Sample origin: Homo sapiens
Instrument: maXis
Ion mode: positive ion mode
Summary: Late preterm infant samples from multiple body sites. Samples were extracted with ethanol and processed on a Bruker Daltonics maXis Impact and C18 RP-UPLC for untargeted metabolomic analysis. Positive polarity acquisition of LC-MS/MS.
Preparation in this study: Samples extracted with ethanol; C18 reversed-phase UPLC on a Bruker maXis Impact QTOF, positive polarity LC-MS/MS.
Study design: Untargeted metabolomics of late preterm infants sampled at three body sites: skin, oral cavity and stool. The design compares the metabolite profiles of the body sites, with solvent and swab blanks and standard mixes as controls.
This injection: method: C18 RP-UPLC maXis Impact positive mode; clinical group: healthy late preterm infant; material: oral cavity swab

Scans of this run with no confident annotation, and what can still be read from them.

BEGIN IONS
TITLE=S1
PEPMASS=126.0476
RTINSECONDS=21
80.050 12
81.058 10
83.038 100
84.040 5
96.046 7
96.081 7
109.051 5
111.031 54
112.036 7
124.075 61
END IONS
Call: Unassigned.

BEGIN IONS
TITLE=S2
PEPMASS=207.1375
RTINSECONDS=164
67.056 21
91.055 32 C7H7+ loss of C6H12O2
93.070 20 C7H9+ loss of C6H10O2
95.086 100 C7H11+ loss of C6H8O2
105.044 19
105.070 36 C8H9+ loss of C5H10O2
119.086 42 C9H11+ loss of C4H8O2
121.062 19
123.080 34 C8H11O+ loss of C5H8O
149.096 39 C10H13O+ loss of C3H6O
END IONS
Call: Ion C13H19O2+, likely [M+H]+ of C13H18O2; structure open.
Candidates for C13H18O2 [M+H]+, with the chance of each: 4-Oxo-b-ionone, CC(=O)C=CC1=C(C)C(=O)CCC1(C)C: 0.06; 3,5,5-trimethyl-4-[(E)-3-oxobut-1-enyl]cyclohex-3-en-1-one, CC(=O)C=CC1=C(C)CC(=O)CC1(C)C: 0.04; other: 0.90

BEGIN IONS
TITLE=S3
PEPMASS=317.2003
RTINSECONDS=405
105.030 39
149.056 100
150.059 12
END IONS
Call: Best ion formula, uncertain: C16H29O6+. Possibly formed in the source. Some main peaks are unassigned, so the spectrum may be mixed.

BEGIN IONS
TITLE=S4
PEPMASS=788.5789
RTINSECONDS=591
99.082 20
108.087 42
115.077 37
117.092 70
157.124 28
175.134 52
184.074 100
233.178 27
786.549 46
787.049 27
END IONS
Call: Fragments with one fitting formula: 99.082 C6H11O+.
